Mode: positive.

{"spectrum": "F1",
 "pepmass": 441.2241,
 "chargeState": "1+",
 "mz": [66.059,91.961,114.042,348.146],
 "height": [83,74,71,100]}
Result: Tentative composition C24H34NaO6+. This scan alone may not settle the call. Much of the strong signal is not assigned to this ion. RT = 0.6 min

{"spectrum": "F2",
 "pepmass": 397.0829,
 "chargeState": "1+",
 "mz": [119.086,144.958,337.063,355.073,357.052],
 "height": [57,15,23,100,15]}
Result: Likely siloxane background ion. Estimated probability 0.95. RT = 0.8 min

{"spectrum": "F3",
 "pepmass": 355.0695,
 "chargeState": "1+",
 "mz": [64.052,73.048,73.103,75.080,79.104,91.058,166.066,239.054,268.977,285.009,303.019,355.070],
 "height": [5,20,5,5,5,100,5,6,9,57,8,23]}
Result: Likely siloxane background ion. Estimated probability 0.95. RT = 0.6 min

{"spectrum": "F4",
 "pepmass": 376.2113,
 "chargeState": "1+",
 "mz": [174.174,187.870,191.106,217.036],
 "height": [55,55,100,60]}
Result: The ion is C21H30NO5+. This scan alone may not settle the call. Estimated probability 0.96. RT = 0.7 min.
Peak formulas, by exact mass: 191.106 = C12H15O2+

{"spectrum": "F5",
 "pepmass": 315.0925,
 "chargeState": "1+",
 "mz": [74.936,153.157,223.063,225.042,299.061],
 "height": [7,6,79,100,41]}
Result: Likely siloxane background ion. Estimated probability 0.95. RT = 0.7 min

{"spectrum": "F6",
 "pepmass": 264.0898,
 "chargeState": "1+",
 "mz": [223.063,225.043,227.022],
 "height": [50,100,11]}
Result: Likely siloxane background ion. Estimated probability 0.95. RT = 0.7 min

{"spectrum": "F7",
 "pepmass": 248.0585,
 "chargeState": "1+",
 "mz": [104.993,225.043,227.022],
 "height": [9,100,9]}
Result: Likely siloxane background ion. Estimated probability 0.95. RT = 0.8 min

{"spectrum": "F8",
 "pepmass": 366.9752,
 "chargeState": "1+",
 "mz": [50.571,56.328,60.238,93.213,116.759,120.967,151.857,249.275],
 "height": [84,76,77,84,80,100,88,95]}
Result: Likely inorganic or metal-containing ion. This scan alone may not settle the call. Estimated probability 0.78. RT = 0.6 min

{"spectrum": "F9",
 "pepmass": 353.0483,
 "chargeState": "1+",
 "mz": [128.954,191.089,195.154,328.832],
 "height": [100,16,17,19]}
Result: Likely inorganic or metal-containing ion. Estimated probability 0.65. RT = 0.7 min

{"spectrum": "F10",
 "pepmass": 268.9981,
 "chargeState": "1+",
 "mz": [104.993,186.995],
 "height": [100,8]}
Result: Reads as salt cluster ion (C6H9O6Na4+). Estimated probability 0.97. RT = 0.6 min

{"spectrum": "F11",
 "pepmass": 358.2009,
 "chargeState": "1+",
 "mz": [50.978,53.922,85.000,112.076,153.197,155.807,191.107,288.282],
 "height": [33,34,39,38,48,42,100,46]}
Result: Tentative composition C21H28NO4+. Much of the strong signal is not assigned to this ion. RT = 0.7 min

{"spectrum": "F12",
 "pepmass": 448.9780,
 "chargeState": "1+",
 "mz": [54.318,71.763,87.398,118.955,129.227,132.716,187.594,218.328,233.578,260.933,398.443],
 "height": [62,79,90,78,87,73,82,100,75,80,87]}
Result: Likely inorganic or metal-containing ion. This scan alone may not settle the call. Estimated probability 0.78. RT = 0.7 min

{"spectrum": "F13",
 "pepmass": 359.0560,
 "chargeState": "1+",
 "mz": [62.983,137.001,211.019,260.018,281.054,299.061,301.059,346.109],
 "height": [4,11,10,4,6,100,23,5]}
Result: Likely siloxane background ion. Estimated probability 0.95. RT = 0.8 min

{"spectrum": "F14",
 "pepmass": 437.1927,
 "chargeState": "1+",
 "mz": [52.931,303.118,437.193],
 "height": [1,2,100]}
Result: The ion is C24H30NaO6+. This scan alone may not settle the call. RT = 0.7 min

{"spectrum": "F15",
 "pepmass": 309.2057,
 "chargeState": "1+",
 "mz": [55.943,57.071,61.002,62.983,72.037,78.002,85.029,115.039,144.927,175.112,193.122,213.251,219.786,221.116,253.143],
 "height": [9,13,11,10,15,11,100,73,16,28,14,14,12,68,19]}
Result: Ion C18H29O4+, likely [M+H]+ of C18H28O4; structure open. Estimated probability 0.79. RT = 0.7 min.
Peak formulas, by exact mass: 57.071 = C4H9+; 85.029 = C4H5O2+; 115.039 = C5H7O3+; 175.112 = C12H15O+; 193.122 = C12H17O2+; 221.116 = C13H17O3+ (loss of C5H12O); 253.143 = C14H21O4+ (loss of C4H8)

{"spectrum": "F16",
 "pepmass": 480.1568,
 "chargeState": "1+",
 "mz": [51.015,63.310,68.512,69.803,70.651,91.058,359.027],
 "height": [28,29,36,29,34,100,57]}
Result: Likely siloxane background ion. This scan alone may not settle the call. Estimated probability 0.93. RT = 0.6 min

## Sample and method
Species: Homo sapiens
Instrument: Thermo Scientific Q Exactive Orbitrap
Treatment: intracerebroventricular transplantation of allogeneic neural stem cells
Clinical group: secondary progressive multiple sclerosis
Time: run-in end (before transplantation)
Material: cerebrospinal fluid
Method: lipidomics positive mode
Run details: time group: REND
Project: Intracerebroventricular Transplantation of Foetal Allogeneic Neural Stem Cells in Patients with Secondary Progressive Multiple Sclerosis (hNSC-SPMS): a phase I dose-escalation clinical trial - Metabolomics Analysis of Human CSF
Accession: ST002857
